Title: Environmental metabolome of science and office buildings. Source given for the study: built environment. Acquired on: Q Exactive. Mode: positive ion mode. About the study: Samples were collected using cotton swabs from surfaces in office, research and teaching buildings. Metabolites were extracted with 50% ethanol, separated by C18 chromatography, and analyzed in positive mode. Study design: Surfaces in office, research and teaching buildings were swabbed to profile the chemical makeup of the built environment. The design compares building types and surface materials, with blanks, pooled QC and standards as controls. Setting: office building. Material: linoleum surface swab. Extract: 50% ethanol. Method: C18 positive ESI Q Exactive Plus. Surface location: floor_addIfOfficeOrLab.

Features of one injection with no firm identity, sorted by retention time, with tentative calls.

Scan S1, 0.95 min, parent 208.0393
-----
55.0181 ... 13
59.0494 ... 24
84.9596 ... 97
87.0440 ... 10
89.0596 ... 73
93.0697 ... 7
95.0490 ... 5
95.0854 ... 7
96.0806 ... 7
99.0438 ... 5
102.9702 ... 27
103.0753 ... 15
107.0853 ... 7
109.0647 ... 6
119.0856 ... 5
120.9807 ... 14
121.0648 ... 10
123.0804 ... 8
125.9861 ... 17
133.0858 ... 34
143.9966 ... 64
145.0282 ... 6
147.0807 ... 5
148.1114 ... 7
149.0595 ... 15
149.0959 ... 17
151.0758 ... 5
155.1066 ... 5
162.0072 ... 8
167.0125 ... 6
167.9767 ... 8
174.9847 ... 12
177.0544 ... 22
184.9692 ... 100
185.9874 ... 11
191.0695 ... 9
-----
Low-mass fragments fit 89.0596 C4H9O2+, 87.0440 C4H7O2+, 59.0494 C3H7O+, 55.0181 C3H3O+.

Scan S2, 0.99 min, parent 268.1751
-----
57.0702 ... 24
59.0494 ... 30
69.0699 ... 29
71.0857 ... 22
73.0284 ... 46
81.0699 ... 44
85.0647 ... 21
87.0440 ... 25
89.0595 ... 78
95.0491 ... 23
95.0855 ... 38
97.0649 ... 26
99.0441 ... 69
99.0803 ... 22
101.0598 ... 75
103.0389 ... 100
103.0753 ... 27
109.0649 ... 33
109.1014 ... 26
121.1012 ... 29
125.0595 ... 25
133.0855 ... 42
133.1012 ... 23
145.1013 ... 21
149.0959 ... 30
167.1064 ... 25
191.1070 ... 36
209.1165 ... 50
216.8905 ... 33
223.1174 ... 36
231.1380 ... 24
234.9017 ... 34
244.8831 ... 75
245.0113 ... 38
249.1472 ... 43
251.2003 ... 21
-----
Likely formula C11H22O6 ([M+NH4]+, ion C11H26NO6+). Confidence 0.76.
Peak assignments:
57.0702 = C4H9+
59.0494 = C3H7O+
69.0699 = C5H9+
71.0857 = C5H11+
73.0284 = C3H5O2+
81.0699 = C6H9+
85.0647 = C5H9O+
87.0440 = C4H7O2+
89.0595 = C4H9O2+
95.0491 = C6H7O+
95.0855 = C7H11+
97.0649 = C6H9O+
99.0441 = C5H7O2+
99.0803 = C6H11O+
101.0598 = C5H9O2+
103.0389 = C4H7O3+
103.0753 = C5H11O2+
109.0649 = C7H9O+
109.1014 = C8H13+
121.1012 = C9H13+
125.0595 = C7H9O2+
133.0855 = C6H13O3+
133.1012 = C10H13+
149.0959 = C10H13O+
167.1064 = C10H15O2+
223.1174 = C9H19O6+ (loss of C2H7N)

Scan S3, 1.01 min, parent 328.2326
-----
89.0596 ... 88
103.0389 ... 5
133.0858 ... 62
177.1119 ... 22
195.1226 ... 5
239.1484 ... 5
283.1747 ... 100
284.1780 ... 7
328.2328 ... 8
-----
[M+NH4]+ of C14H30O7; best candidate, uncertain: CCOCCOCCOCCOCCOCCOCCO. Class: Organooxygen compounds. Confidence 0.63.
Candidates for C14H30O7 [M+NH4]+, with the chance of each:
CCOCCOCCOCCOCCOCCOCCO (63%)
not listed (37%)
Peak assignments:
89.0596 = C4H9O2+
103.0389 = C4H7O3+
133.0858 = C6H13O3+
177.1119 = C8H17O4+
195.1226 = C8H19O5+
239.1484 = C10H23O6+ (loss of C4H11NO)
283.1747 = C12H27O7+ (loss of C2H7N)
328.2328 = C14H34NO7+ (precursor)

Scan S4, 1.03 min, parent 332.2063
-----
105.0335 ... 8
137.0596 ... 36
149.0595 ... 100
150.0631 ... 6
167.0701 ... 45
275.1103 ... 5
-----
Likely formula C16H26O6 ([M+NH4]+, ion C16H30NO6+). A better scan would help confirm this. Confidence 0.72.
Peak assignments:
105.0335 = C7H5O+
137.0596 = C8H9O2+
149.0595 = C9H9O2+
167.0701 = C9H11O3+

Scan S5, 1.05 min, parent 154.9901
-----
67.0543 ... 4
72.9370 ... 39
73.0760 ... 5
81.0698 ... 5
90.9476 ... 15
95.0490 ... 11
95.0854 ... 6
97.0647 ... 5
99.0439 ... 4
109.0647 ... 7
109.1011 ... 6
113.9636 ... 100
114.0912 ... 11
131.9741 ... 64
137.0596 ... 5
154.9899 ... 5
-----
Reads as inorganic or metal-containing ion. Confidence 0.80.

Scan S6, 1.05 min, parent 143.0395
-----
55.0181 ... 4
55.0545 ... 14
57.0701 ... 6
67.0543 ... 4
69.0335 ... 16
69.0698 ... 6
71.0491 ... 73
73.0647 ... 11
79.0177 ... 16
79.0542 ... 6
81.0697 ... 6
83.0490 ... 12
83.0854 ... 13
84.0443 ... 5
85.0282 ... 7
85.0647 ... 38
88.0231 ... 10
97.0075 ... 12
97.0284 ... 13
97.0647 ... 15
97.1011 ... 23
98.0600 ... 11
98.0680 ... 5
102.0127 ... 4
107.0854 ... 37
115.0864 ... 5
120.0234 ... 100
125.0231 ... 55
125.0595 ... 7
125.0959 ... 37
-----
Low-mass fragments fit 98.0600 C5H8NO+, 97.0647 C6H9O+, 84.0443 C4H6NO+, 83.0490 C5H7O+, 81.0697 C6H9+, 79.0542 C6H7+, 71.0491 C4H7O+, 69.0698 C5H9+, 69.0335 C4H5O+.

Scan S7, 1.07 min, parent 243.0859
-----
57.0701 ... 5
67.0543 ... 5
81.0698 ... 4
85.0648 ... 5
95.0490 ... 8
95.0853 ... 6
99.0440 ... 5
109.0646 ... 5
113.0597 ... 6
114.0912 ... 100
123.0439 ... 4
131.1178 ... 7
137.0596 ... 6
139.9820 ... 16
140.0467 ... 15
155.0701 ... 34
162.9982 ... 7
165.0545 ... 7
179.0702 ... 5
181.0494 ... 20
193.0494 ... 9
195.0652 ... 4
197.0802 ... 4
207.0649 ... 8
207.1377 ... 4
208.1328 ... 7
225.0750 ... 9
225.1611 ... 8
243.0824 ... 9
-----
Likely formula C11H14O6 ([M+H]+, ion C11H15O6+). Some main peaks are unassigned, so the spectrum may be mixed.

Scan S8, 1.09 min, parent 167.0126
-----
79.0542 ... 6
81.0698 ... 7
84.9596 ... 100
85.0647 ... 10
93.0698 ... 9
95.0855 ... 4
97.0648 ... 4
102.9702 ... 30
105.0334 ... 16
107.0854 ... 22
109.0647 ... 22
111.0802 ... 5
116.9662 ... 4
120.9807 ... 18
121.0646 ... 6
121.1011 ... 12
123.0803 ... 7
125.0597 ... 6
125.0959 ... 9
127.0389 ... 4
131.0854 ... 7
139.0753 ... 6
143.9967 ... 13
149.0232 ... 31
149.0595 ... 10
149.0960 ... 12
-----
Reads as inorganic or metal-containing ion. A better scan would help confirm this. Confidence 0.78.
